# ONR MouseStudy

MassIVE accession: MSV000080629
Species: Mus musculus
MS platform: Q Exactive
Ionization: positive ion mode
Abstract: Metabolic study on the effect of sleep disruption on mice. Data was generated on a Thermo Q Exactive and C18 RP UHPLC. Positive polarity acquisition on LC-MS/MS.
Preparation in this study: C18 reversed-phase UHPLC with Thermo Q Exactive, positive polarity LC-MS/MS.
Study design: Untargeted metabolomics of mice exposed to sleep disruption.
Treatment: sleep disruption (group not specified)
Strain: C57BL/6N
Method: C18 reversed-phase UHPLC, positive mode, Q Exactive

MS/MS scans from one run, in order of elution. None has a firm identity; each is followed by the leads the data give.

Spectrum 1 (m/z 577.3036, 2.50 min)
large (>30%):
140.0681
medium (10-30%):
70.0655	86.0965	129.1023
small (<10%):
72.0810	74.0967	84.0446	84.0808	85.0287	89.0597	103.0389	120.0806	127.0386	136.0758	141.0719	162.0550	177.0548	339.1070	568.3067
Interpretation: By mass alone: 86.0965 C5H12N+, 84.0808 C5H10N+, 74.0967 C4H12N+, 72.0810 C4H10N+, 70.0655 C4H8N+.

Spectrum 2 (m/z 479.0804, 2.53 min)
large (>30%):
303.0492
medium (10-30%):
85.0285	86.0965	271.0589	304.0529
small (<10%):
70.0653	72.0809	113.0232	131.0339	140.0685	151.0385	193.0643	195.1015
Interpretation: Mass differences fit C6H8O6 to 303.0492. By mass alone: 113.0232 C5H5O3+, 86.0965 C5H12N+, 85.0285 C4H5O2+, 70.0653 C4H8N+.

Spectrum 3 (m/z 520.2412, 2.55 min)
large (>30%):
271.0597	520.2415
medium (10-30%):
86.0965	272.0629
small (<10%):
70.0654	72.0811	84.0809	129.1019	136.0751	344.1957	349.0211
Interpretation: Ion formula probably C27H35N3NaO6+. A better scan would help confirm this. Estimated probability 0.70.

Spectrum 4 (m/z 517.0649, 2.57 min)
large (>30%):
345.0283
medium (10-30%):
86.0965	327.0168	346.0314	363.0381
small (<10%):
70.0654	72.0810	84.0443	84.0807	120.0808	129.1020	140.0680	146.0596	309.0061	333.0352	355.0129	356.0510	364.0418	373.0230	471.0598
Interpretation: By mass alone: 86.0965 C5H12N+, 70.0654 C4H8N+.

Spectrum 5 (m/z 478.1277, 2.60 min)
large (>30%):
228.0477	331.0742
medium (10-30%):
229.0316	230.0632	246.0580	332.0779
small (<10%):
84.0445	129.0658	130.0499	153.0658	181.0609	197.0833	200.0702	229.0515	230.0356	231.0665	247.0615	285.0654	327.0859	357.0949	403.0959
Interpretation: Peaks explained: 331.0742 C16H15N2O4S+, 229.0316 C13H9O2S+, 228.0477 C13H10NOS+. [M+H]+ of C21H23N3O8S; a weak lead is CC1=C(SCC(NC(=O)CCC(N)C(=O)O)C(=O)NCC(=O)O)C(=O)c2ccccc2C1=O or something close to it. Class: Carboxylic acids and derivatives. Estimated probability 0.52.
Structure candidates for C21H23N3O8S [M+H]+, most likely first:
- CC1=C(SCC(NC(=O)CCC(N)C(=O)O)C(=O)NCC(=O)O)C(=O)c2ccccc2C1=O, p=0.41
- CC1=C(SCC(NC(=O)C(N)CCC(=O)O)C(=O)NCC(=O)O)C(=O)c2ccccc2C1=O, p=0.14
- NC(CCC(=O)NC(CSCC1=CC(=O)c2ccccc2C1=O)C(=O)NCC(=O)O)C(=O)O (in silico), p=0.03
- other, p=0.42

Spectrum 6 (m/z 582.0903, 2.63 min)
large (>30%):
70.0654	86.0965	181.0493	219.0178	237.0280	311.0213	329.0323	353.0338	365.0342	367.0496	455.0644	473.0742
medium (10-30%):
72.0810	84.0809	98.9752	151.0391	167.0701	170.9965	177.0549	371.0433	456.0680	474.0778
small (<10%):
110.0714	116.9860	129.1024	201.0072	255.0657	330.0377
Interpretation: By mass alone: 129.1024 C6H13N2O+, 86.0965 C5H12N+, 84.0809 C5H10N+, 72.0810 C4H10N+, 70.0654 C4H8N+.

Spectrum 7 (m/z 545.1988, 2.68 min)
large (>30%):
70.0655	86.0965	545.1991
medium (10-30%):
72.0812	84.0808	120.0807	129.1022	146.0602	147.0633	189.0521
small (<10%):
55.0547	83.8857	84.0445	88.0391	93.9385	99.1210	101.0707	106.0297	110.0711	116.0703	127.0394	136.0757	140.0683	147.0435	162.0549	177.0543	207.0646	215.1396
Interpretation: By mass alone: 120.0807 C8H10N+, 86.0965 C5H12N+, 84.0808 C5H10N+, 72.0812 C4H10N+, 70.0655 C4H8N+.

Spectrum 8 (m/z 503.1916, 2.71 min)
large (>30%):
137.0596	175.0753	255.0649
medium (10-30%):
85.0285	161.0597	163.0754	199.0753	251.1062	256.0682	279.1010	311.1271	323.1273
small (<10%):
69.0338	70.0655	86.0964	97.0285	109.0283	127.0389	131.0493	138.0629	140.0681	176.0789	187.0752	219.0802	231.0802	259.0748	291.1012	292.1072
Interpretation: Fragments: 255.0649 C15H11O4+, 175.0753 C11H11O2+, 137.0596 C8H9O2+. [M+H-H2O]+ of C26H32O11; a weak lead is Dehydrodiconiferyl alcohol 4-O-beta-D-glucopyranoside, COc1cc(C2Oc3c(OC)cc(C=CCO)cc3C2CO)ccc1OC1OC(CO)C(O)C(O)C1O or something close to it. Estimated probability 0.60.
Structure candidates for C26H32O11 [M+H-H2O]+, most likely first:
- Dehydrodiconiferyl alcohol 4-O-beta-D-glucopyranoside, COc1cc(C2Oc3c(OC)cc(C=CCO)cc3C2CO)ccc1OC1OC(CO)C(O)C(O)C1O, p=0.34
- other, p=0.66

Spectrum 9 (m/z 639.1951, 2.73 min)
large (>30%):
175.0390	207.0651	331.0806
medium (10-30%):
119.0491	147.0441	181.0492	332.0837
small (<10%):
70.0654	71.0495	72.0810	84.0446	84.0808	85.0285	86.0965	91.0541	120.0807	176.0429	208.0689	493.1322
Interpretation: Main product ions: 331.0806 C17H15O7+, 207.0651 C11H11O4+, 181.0492 C9H9O4+, 175.0390 C10H7O3+. C29H35O16+; most likely C29H34O16 as [M+H]+. No structure assigned. Class: Flavonoids. Estimated probability 0.74.

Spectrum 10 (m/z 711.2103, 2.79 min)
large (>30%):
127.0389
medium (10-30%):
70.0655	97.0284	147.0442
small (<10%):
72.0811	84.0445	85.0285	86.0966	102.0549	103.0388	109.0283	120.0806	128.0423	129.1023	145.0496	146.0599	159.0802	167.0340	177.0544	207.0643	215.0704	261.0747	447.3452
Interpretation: Ranked ion formulas (unconfirmed): C27H39N2O20+ 0.09. By mass alone: 86.0966 C5H12N+, 85.0285 C4H5O2+, 72.0811 C4H10N+, 70.0655 C4H8N+.

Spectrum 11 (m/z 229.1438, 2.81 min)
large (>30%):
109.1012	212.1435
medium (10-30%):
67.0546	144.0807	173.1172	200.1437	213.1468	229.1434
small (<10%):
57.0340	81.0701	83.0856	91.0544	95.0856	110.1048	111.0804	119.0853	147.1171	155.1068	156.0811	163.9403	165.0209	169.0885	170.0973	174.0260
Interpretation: Peaks explained: 173.1172 C9H17O3+, 109.1012 C8H13+, 67.0546 C5H7+. Ion formula probably C12H21O4+.

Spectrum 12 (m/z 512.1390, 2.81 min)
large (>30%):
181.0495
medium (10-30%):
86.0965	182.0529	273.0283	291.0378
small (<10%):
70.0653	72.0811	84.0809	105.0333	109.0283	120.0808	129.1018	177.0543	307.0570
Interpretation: Assigned ions: 181.0495 C9H9O4+, 109.0283 C6H5O2+, 105.0333 C7H5O+. Ion formula probably C22H26NO13+. Estimated probability 0.65.

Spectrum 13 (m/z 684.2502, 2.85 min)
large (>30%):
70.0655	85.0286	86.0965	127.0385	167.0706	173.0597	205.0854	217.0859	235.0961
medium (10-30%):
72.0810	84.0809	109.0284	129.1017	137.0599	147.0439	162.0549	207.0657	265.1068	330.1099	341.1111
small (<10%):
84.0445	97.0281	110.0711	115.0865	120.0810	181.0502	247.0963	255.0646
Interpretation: Ranked ion formulas (unconfirmed): C31H42NO16+ 0.61. If C31H42NO16+: main product ions: 235.0961 C13H15O4+, 205.0854 C12H13O3+, 173.0597 C11H9O2+, 127.0385 C6H7O3+.

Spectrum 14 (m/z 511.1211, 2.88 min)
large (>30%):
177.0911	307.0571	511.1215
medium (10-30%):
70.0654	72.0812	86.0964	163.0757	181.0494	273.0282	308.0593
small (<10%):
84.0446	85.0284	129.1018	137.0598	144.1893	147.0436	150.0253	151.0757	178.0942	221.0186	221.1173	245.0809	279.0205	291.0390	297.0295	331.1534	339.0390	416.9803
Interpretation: By mass alone: 86.0964 C5H12N+, 72.0812 C4H10N+, 70.0654 C4H8N+.

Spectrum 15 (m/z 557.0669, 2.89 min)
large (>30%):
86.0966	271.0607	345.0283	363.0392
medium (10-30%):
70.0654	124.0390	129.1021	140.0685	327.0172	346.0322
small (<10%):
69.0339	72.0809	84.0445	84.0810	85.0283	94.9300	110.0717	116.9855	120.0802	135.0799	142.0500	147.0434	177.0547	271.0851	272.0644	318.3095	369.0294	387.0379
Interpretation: By mass alone: 86.0966 C5H12N+, 84.0810 C5H10N+, 84.0445 C4H6NO+, 72.0809 C4H10N+, 70.0654 C4H8N+.

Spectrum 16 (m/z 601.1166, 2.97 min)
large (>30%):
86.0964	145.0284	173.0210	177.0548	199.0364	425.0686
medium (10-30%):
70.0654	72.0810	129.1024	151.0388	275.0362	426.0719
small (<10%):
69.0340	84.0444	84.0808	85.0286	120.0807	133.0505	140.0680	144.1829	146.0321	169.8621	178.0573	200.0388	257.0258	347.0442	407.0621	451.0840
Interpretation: By mass alone: 120.0807 C8H10N+, 86.0964 C5H12N+, 84.0444 C4H6NO+, 72.0810 C4H10N+, 70.0654 C4H8N+.

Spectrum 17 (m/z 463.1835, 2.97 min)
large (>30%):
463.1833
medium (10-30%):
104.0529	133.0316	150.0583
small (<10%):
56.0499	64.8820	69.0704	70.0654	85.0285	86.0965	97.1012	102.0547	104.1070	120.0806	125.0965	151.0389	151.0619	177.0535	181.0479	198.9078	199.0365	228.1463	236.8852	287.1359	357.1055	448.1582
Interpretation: Main product ions: 199.0365 C10H8NaO3+, 86.0965 C5H12N+, 70.0654 C4H8N+. Ion formula probably C24H28N2NaO6+.

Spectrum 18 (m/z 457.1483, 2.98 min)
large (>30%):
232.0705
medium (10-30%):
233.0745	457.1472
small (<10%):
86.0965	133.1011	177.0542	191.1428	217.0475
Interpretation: Main product ions: 217.0475 C10H10NaO4+, 133.1011 C10H13+. C22H26NaO9+; most likely C22H26O9 as [M+Na]+. No structure assigned. Estimated probability 0.89.
Structure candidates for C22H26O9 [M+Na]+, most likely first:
- COc1cc(C(=O)C(CO)Oc2c(OC)cc(C=CCO)cc2OC)cc(OC)c1O (in silico), p=0.12
- COc1cc(C(O)C(CO)Oc2c(OC)cc(C=CCO)cc2OC)cc2c1OCO2 (in silico), p=0.05
- other, p=0.83

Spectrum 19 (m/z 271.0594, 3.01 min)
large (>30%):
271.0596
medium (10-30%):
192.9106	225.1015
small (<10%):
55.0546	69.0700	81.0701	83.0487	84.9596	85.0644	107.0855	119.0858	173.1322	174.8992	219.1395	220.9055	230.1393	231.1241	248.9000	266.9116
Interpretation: Ion formula probably C15H11O5+. A better scan would help confirm this.
